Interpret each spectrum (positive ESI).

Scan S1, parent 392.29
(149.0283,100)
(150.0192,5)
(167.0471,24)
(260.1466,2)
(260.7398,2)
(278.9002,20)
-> Likely siloxane background ion. This scan alone may not settle the call. RT = 148 s

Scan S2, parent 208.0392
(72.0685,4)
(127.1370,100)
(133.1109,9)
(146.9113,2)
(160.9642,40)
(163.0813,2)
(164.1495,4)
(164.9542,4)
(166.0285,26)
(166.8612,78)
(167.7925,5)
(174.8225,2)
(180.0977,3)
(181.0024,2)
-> Likely inorganic or metal-containing ion. This scan alone may not settle the call. RT = 703 s

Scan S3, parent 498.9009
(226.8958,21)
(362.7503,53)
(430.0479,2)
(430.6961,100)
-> Likely inorganic or metal-containing ion. RT = 80 s

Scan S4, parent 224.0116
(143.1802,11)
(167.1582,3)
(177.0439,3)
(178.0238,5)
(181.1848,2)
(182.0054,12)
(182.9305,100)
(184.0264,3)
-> Likely inorganic or metal-containing ion. This scan alone may not settle the call. RT = 676 s

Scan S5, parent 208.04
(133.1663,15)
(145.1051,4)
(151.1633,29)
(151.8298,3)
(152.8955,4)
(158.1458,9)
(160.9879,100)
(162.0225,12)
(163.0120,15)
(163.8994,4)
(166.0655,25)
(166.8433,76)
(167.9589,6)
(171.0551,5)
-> Likely inorganic or metal-containing ion. This scan alone may not settle the call. RT = 526 s

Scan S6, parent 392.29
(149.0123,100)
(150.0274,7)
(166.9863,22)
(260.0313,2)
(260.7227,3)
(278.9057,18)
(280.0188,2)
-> Likely siloxane background ion. This scan alone may not settle the call. RT = 300 s

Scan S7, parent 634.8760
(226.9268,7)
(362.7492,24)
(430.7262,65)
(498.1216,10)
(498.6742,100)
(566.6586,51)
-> Likely inorganic or metal-containing ion. RT = 82 s

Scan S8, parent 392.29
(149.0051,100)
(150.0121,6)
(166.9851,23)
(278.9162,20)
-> Likely siloxane background ion. This scan alone may not settle the call. RT = 90 s

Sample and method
Organism: Thalassiosira pseudonana
Instrument: Thermo Scientific LTQ FT Ultra
Preparation in this study: Extracts reconstituted in 90:10 water:acetonitrile; reverse-phase Synergi Fusion-RP column; LTQ FT Ultra, ESI positive, m/z 100-1000.
Method: reverse phase LC, LTQ FT Ultra, ESI positive
Extract: 90:10 water:acetonitrile
Dataset: MetaboLights MTBLS144 - GNPS Dissolved organic matter produced by Thalassiosira pseudonana
MassIVE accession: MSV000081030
